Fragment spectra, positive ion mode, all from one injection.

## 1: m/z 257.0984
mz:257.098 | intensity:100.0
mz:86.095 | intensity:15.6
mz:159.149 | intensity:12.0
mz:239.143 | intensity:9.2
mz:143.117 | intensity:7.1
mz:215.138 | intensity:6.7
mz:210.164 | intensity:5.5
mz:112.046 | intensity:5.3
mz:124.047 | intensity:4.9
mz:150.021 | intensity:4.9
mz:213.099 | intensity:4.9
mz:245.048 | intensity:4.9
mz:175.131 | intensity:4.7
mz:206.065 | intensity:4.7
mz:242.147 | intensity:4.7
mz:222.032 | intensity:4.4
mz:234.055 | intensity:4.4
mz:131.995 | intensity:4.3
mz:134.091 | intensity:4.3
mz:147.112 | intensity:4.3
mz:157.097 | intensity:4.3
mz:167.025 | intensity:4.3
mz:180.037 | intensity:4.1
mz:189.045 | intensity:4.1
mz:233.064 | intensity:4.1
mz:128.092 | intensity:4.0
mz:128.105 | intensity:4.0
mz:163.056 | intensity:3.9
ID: By mass alone: 147.112 C6H15N2O2+, 86.095 C5H12N+. No formula scored well. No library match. RT = 2.1 min

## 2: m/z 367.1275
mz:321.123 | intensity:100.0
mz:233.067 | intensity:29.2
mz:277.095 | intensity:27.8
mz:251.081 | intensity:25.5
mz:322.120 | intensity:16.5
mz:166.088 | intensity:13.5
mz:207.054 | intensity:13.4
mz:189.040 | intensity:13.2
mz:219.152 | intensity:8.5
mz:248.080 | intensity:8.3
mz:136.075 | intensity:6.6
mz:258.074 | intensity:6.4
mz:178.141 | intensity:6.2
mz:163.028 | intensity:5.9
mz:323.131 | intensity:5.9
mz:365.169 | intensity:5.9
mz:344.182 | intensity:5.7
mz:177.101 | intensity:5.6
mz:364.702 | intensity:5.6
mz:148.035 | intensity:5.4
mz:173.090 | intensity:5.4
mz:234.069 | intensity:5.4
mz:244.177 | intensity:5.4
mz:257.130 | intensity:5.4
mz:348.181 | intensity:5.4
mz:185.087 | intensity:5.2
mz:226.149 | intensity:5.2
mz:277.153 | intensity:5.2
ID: Ion formula probably C18H18F3N2O3+. This scan alone may not settle the call. RT = 2.1 min

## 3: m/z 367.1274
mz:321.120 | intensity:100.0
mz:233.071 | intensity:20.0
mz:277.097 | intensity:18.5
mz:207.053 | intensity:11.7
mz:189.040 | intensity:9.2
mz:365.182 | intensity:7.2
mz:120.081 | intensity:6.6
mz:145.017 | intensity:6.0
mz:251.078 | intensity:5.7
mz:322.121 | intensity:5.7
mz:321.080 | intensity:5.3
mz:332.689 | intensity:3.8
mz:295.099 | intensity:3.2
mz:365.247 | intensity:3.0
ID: Mass differences fit CH2O2 to 321.120. C18H18F3N2O3+; most likely C18H17F3N2O3 as [M+H]+. No structure assigned. This scan alone may not settle the call. (p = 0.80). RT = 2.1 min.
Chance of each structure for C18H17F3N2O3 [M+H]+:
  Ridogrel, O=C(O)CCCCON=C(c1cccnc1)c1cccc(C(F)(F)F)c1, p=25%
  not listed, p=75%

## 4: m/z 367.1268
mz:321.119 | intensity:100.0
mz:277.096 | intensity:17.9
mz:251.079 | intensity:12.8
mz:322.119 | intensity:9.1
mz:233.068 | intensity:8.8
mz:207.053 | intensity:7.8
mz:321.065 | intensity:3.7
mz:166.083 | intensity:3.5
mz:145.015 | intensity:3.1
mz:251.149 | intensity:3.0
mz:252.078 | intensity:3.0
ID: Mass differences fit CH2O2 to 321.119. C18H18F3N2O3+; most likely C18H17F3N2O3 as [M+H]+. No structure assigned. This scan alone may not settle the call. (p = 0.80). RT = 2.2 min.
Chance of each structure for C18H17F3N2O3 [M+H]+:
  Ridogrel, O=C(O)CCCCON=C(c1cccnc1)c1cccc(C(F)(F)F)c1, p=25%
  not listed, p=75%

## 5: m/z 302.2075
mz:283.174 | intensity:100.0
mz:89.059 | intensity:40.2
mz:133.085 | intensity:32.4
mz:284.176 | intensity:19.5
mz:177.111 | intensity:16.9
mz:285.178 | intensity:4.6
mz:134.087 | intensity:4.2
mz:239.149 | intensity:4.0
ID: Probably not a sample metabolite as such: magnesium adduct ion, MgC16H31O2Na+. (p = 0.53). RT = 2.2 min

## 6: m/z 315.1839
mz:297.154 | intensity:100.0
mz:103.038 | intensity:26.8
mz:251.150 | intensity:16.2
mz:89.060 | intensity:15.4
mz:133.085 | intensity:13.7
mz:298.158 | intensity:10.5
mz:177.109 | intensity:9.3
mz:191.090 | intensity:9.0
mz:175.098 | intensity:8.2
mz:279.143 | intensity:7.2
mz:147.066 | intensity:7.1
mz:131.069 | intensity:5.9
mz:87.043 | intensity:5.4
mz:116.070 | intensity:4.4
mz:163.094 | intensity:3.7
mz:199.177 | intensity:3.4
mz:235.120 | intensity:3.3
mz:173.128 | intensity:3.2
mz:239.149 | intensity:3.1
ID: Probably not a sample metabolite as such: magnesium adduct ion, MgC15H31O3S+. (p = 0.50). RT = 2.2 min

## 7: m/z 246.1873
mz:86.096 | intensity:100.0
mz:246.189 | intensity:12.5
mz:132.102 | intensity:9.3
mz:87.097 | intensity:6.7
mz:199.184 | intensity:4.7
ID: By mass alone: 86.096 C5H12N+. No formula scored well. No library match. RT = 2.2 min

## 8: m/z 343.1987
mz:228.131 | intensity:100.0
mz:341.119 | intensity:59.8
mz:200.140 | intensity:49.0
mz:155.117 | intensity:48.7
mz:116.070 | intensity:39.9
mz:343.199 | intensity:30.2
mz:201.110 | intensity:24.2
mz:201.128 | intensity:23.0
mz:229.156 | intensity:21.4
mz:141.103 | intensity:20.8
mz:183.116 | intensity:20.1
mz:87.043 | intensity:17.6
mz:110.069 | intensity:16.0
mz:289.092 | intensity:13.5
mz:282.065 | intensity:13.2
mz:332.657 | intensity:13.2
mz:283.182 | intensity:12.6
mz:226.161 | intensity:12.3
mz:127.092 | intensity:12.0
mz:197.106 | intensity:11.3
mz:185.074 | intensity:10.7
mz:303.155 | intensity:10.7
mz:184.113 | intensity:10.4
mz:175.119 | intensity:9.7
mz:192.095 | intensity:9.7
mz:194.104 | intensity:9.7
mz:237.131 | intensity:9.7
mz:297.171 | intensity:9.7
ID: By mass alone: 155.117 C8H15N2O+, 116.070 C5H10NO2+, 87.043 C4H7O2+. No formula scored well. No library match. RT = 2.2 min

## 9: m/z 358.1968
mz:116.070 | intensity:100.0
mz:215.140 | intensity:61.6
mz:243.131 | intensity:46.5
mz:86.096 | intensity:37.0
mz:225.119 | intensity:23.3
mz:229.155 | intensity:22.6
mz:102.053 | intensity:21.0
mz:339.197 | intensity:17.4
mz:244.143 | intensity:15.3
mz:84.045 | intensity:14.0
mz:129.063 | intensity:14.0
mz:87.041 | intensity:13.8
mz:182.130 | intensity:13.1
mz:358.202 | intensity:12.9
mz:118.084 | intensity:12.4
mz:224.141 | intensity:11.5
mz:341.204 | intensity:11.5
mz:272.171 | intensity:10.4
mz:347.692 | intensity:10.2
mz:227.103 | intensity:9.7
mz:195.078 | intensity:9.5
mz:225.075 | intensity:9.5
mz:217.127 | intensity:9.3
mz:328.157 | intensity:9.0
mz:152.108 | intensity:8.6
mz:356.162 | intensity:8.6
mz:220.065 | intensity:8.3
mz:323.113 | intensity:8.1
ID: Ion formula probably C16H28N3O6+. (p = 0.57). RT = 2.2 min.
Chance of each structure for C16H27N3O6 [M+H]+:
  Glu-Leu-Pro, CC(C)CC(NC(=O)C(N)CCC(=O)O)C(=O)N1CCCC1C(=O)O, p=8%
  Ile-Glu-Pro, CCC(C)C(N)C(=O)NC(CCC(=O)O)C(=O)N1CCCC1C(=O)O, p=7%
  Leu-Glu-Pro, CC(C)CC(N)C(=O)NC(CCC(=O)O)C(=O)N1CCCC1C(=O)O, p=6%
  Glu-Ile-Pro, CCC(C)C(NC(=O)C(N)CCC(=O)O)C(=O)N1CCCC1C(=O)O, p=6%
  not listed, p=73%

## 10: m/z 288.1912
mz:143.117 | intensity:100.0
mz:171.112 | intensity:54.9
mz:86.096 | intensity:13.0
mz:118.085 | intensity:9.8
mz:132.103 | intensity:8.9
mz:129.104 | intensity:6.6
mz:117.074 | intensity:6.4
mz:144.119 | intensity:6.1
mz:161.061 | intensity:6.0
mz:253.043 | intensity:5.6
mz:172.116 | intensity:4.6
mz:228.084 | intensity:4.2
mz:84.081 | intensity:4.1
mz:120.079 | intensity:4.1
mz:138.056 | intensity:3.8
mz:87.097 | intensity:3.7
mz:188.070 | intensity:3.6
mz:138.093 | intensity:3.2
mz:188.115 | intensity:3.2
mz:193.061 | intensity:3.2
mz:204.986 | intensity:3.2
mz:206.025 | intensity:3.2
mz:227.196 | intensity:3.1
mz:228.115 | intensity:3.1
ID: Ion formula probably C13H26N3O4+. This scan alone may not settle the call. (p = 0.79). RT = 2.2 min.
Chance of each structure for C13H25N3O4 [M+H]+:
  Leu-Gly-Val, CC(C)CC(N)C(=O)NCC(=O)NC(C(=O)O)C(C)C, p=11%
  Gly-Ile-Val, CCC(C)C(NC(=O)CN)C(=O)NC(C(=O)O)C(C)C, p=9%
  Gly-Leu-Val, CC(C)CC(NC(=O)CN)C(=O)NC(C(=O)O)C(C)C, p=8%
  Gly-Val-Leu, CC(C)CC(NC(=O)C(NC(=O)CN)C(C)C)C(=O)O, p=3%
  not listed, p=69%

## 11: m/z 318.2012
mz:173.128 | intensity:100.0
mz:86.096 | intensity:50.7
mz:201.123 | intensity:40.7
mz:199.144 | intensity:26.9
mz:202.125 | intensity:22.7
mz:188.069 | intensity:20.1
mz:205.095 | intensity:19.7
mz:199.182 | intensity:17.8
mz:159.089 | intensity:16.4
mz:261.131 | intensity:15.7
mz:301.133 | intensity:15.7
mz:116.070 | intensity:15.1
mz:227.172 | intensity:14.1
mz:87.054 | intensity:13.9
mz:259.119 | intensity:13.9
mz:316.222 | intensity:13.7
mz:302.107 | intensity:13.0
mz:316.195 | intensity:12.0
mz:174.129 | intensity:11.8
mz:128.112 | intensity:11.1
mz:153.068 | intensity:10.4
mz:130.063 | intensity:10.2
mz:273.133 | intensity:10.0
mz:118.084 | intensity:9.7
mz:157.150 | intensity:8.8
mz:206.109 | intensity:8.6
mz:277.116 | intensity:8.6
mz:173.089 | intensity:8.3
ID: C14H28N3O5+; most likely C14H27N3O5 as [M+H]+. No structure assigned. This scan alone may not settle the call. (p = 0.77). RT = 2.2 min.
Chance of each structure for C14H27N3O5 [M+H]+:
  Ser-Ile-Val, CCC(C)C(NC(=O)C(N)CO)C(=O)NC(C(=O)O)C(C)C, p=26%
  Ser-Leu-Val, CC(C)CC(NC(=O)C(N)CO)C(=O)NC(C(=O)O)C(C)C, p=8%
  Leu-Ser-Val, CC(C)CC(N)C(=O)NC(CO)C(=O)NC(C(=O)O)C(C)C, p=3%
  not listed, p=63%

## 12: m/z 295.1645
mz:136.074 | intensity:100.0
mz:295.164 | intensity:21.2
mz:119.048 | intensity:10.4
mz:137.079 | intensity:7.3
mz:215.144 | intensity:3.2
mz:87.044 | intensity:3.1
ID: [M+H]+ of C15H22N2O4; a weak lead is H-Tyr-Leu-OH, CC(C)CC(NC(=O)C(N)Cc1ccc(O)cc1)C(=O)O or something close to it. Class: Carboxylic acids and derivatives. This scan alone may not settle the call. (p = 0.69). RT = 2.2 min.
Chance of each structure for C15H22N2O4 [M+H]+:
  H-Tyr-Leu-OH, CC(C)CC(NC(=O)C(N)Cc1ccc(O)cc1)C(=O)O, p=13%
  H-Tyr-Ile-OH, CCC(C)C(NC(=O)C(N)Cc1ccc(O)cc1)C(=O)O, p=4%
  CCCCC(NC(=O)C(N)Cc1ccc(O)cc1)C(=O)O, p=3%
  not listed, p=80%

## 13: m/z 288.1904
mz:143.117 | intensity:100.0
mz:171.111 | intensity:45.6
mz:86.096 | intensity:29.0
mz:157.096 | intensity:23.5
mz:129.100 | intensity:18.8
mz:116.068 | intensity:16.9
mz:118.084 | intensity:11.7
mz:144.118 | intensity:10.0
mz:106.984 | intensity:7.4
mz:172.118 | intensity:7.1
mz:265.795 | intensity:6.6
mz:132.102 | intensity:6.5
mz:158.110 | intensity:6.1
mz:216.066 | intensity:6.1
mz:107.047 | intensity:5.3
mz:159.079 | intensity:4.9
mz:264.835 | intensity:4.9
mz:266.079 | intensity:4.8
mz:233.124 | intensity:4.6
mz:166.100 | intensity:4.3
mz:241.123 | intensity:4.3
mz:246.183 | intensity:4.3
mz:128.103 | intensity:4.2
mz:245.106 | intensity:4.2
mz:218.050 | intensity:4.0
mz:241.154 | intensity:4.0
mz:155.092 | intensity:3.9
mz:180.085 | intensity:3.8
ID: Ion formula probably C13H26N3O4+. This scan alone may not settle the call. (p = 0.78). RT = 2.2 min.
Chance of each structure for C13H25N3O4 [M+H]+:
  Leu-Gly-Val, CC(C)CC(N)C(=O)NCC(=O)NC(C(=O)O)C(C)C, p=11%
  Gly-Ile-Val, CCC(C)C(NC(=O)CN)C(=O)NC(C(=O)O)C(C)C, p=9%
  Gly-Leu-Val, CC(C)CC(NC(=O)CN)C(=O)NC(C(=O)O)C(C)C, p=8%
  Gly-Val-Leu, CC(C)CC(NC(=O)C(NC(=O)CN)C(C)C)C(=O)O, p=3%
  not listed, p=69%

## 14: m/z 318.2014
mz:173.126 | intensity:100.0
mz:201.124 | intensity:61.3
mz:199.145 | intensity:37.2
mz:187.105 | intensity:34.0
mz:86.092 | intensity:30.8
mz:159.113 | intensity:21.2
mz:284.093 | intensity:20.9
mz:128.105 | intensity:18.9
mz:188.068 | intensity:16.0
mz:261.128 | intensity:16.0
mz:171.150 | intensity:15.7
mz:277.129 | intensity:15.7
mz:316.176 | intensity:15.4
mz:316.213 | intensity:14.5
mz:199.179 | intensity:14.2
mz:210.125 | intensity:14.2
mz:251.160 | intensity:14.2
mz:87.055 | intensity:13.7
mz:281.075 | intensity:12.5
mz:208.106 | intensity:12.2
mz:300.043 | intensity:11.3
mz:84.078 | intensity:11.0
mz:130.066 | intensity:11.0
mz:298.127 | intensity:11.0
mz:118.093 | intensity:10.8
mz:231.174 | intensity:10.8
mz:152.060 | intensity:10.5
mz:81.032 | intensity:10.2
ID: Ion formula probably C14H28N3O5+. This scan alone may not settle the call. RT = 2.3 min

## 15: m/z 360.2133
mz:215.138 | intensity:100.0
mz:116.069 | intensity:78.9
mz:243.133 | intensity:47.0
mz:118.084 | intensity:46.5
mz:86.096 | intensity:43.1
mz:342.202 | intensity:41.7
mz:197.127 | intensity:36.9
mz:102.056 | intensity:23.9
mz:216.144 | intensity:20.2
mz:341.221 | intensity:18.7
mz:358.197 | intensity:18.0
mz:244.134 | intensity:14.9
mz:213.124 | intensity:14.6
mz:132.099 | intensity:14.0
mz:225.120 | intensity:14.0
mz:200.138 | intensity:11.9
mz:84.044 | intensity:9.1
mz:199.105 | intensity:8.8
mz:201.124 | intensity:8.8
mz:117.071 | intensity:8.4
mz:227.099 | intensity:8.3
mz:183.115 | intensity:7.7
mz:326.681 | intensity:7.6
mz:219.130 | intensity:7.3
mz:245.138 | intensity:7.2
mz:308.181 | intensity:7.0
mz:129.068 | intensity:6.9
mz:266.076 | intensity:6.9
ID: Mass differences fit H2O to 342.202. C16H30N3O6+; most likely C16H29N3O6 as [M+H]+. No structure assigned. This scan alone may not settle the call. (p = 0.93). RT = 2.3 min.
Chance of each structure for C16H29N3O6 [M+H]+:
  Glu-Ile-Val, CCC(C)C(NC(=O)C(N)CCC(=O)O)C(=O)NC(C(=O)O)C(C)C, p=7%
  Glu-Leu-Val, CC(C)CC(NC(=O)C(N)CCC(=O)O)C(=O)NC(C(=O)O)C(C)C, p=6%
  not listed, p=87%

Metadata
Organism: Homo sapiens
Instrument: maXis impact HD
Extract: 90% ethanol-water
Method: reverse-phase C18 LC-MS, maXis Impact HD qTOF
Material: stool (fecal swab)
Data set: American Gut Phase 1 - Metabolomics
